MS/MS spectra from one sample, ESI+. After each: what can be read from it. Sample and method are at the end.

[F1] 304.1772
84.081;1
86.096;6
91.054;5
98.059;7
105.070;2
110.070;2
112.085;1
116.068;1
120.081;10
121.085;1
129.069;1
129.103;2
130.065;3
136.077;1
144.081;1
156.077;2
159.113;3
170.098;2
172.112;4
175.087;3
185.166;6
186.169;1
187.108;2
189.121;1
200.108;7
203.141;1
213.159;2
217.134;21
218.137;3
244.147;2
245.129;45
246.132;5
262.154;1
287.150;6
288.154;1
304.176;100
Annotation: Likely N=C(N)NCCCC1NC(=O)C(Cc2ccccc2)NC1=O or a close isomer (C15H21N5O2, [M+H]+). RT = 0.8 min.
Peak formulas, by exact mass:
86.096 = C5H12N+
91.054 = C7H7+
98.059 = C5H8NO+
110.070 = C5H8N3+ loss of C10H14N2O2
120.081 = C8H10N+ loss of C7H12N4O2
130.065 = C9H8N+ loss of C6H14N4O2
156.077 = C6H10N3O2+ loss of C9H12N2
159.113 = C7H15N2O2+ loss of C8H7N3
170.098 = C12H12N+ loss of C3H10N4O2
172.112 = C12H14N+ loss of C3H8N4O2
175.087 = C10H11N2O+ loss of C5H11N3O
200.108 = C13H14NO+ loss of C2H8N4O
217.134 = C13H17N2O+ loss of C2H5N3O
245.129 = C14H17N2O2+ loss of CH5N3
287.150 = C15H19N4O2+ loss of NH3
304.176 = C15H22N5O2+ (precursor)
Possible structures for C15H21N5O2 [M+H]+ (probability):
N=C(N)NCCCC1NC(=O)C(Cc2ccccc2)NC1=O: 73%
something else: 27%

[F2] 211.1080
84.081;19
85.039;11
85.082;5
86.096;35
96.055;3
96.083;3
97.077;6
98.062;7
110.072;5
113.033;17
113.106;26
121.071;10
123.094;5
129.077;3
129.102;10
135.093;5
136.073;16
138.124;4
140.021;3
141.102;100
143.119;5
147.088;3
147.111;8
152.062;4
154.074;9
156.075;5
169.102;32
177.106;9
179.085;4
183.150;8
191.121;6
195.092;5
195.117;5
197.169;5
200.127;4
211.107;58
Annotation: The ion is C10H15N2O3+. This scan alone may not settle the call. RT = 0.7 min.
Peak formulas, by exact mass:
84.081 = C5H10N+ loss of C5H5NO3
85.039 = C3H5N2O+ loss of C7H10O2
86.096 = C5H12N+ loss of C5H3NO3
97.077 = C5H9N2+ loss of C5H6O3
113.033 = C4H5N2O2+ loss of C6H10O
113.106 = C6H13N2+ loss of C4H2O3
129.102 = C6H13N2O+ loss of C4H2O2
135.093 = C8H11N2+ loss of C2H4O3
141.102 = C7H13N2O+ loss of C3H2O2
211.107 = C10H15N2O3+ (precursor)
Possible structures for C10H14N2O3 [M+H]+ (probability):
1-acetyl-3-(2-methylpropylidene)piperazine-2,5-dione, CC(=O)N1CC(=O)NC(=CC(C)C)C1=O: 11%
something else: 89%

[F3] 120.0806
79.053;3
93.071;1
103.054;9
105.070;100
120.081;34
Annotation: The ion is C8H10N+. Possibly formed in the source. RT = 0.6 min

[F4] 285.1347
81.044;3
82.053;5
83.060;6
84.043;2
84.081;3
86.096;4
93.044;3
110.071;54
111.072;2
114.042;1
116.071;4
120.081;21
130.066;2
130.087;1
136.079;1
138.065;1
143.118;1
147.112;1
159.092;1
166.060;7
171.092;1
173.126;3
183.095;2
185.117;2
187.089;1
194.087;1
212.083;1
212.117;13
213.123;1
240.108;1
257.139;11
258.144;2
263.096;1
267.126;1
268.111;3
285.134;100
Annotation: [M+H]+ of C15H16N4O2; a weak lead is CYCLO(-HIS-PHE), O=C1NC(Cc2cnc[nH]2)C(=O)NC1Cc1ccccc1 or something close to it. Likely class: Carboxylic acids and derivatives. RT = 0.7 min.
Peak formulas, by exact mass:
81.044 = C4H5N2+
83.060 = C4H7N2+
84.081 = C5H10N+
86.096 = C5H12N+ loss of C10H5N3O2
93.044 = C5H5N2+ loss of C10H12N2O2
110.071 = C5H8N3+ loss of C10H9NO2
116.071 = C5H10NO2+ loss of C10H7N3
120.081 = C8H10N+ loss of C7H7N3O2
166.060 = C7H8N3O2+ loss of C8H9N
212.117 = C13H14N3+ loss of C2H3NO2
257.139 = C14H17N4O+ loss of CO
285.134 = C15H17N4O2+ (precursor)
Possible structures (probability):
CYCLO(-HIS-PHE), O=C1NC(Cc2cnc[nH]2)C(=O)NC1Cc1ccccc1 as [M+H]+: 69%
Phe-his, NC(Cc1ccccc1)C(=O)NC(Cc1cnc[nH]1)C(=O)O as [M+H-H2O]+: 9%
something else: 22%

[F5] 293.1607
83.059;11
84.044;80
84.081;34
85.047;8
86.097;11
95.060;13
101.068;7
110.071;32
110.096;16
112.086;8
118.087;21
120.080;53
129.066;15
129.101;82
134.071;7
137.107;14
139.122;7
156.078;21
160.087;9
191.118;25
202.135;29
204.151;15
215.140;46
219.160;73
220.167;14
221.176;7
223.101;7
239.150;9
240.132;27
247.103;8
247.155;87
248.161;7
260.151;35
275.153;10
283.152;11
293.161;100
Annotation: Tentative composition C14H21N4O3+. Likely class: Carboxylic acids and derivatives. RT = 0.8 min.
Peak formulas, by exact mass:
83.059 = C4H7N2+
84.044 = C4H6NO+
84.081 = C5H10N+
86.097 = C5H12N+
95.060 = C5H7N2+ loss of C9H14N2O3
110.071 = C5H8N3+ loss of C9H13NO3
110.096 = C7H12N+ loss of C7H9N3O3
112.086 = C5H10N3+ loss of C9H11NO3
118.087 = C5H12NO2+ loss of C9H9N3O
120.080 = C8H10N+ loss of C6H11N3O3
129.066 = C5H9N2O2+ loss of C9H12N2O
129.101 = C6H13N2O+ loss of C8H8N2O2
134.071 = C7H8N3+ loss of C7H13NO3
137.107 = C8H13N2+ loss of C6H8N2O3
139.122 = C8H15N2+ loss of C6H6N2O3
160.087 = C9H10N3+ loss of C5H11NO3
191.118 = C11H15N2O+ loss of C3H6N2O2
202.135 = C12H16N3+ loss of C2H5NO3
204.151 = C12H18N3+ loss of C2H3NO3
215.140 = C10H19N2O3+ loss of C4H2N2
219.160 = C12H19N4+ loss of C2H2O3
221.176 = C12H21N4+ loss of C2O3
239.150 = C11H19N4O2+ loss of C3H2O
240.132 = C11H18N3O3+ loss of C3H3N
247.155 = C13H19N4O+ loss of CH2O2
293.161 = C14H21N4O3+ (precursor)

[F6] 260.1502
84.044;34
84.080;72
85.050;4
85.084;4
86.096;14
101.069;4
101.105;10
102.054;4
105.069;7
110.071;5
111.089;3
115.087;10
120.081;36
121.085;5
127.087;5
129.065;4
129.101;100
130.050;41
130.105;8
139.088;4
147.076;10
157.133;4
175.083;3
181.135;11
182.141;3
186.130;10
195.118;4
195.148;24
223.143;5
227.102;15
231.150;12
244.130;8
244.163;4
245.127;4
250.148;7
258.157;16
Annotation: Tentative composition C12H22NO5+. The call may need more than this one scan. RT = 0.8 min

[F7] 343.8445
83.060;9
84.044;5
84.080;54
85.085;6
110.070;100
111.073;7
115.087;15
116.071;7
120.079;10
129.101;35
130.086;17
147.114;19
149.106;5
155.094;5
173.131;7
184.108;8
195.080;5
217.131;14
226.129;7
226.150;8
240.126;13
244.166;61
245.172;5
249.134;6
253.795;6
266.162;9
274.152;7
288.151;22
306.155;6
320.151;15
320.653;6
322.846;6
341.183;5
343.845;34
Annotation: By mass alone: 116.071 C5H10NO2+, 115.087 C5H11N2O+, 84.080 C5H10N+, 83.060 C4H7N2+. RT = 0.6 min

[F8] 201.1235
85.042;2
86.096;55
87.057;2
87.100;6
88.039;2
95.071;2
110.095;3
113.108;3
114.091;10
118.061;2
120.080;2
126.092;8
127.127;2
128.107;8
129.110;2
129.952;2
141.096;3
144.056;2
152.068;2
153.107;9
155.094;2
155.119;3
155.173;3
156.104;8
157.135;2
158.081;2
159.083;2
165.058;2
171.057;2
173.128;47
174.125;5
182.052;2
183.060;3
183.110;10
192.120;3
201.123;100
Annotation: Ion C9H17N2O3+, likely [M+H]+ of C9H16N2O3; structure open. This scan alone may not settle the call. RT = 0.6 min.
Peak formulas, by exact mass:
86.096 = C5H12N+ loss of C4H5NO3
110.095 = C7H12N+ loss of C2H5NO3
113.108 = C6H13N2+ loss of C3H4O3
114.091 = C6H12NO+ loss of C3H5NO2
126.092 = C7H12NO+ loss of C2H5NO2
128.107 = C7H14NO+ loss of C2H3NO2
158.081 = C7H12NO3+ loss of C2H5N
173.128 = C8H17N2O2+ loss of CO
201.123 = C9H17N2O3+ (precursor)
Possible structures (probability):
Serylleucine, CC(C)CC(NC(=O)C(N)CO)C(=O)O as [M+H-H2O]+: 19%
CC(C)CC1N=C(O)C(CO)N=C1O as [M+H]+: 14%
something else: 67%

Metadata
Organism listed for the study: Escherichia coli
MS platform: maXis 4G
Run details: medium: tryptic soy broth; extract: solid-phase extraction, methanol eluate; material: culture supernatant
Data set: AMG Bloom Attack
Tags: bacteria, cultures, bloom
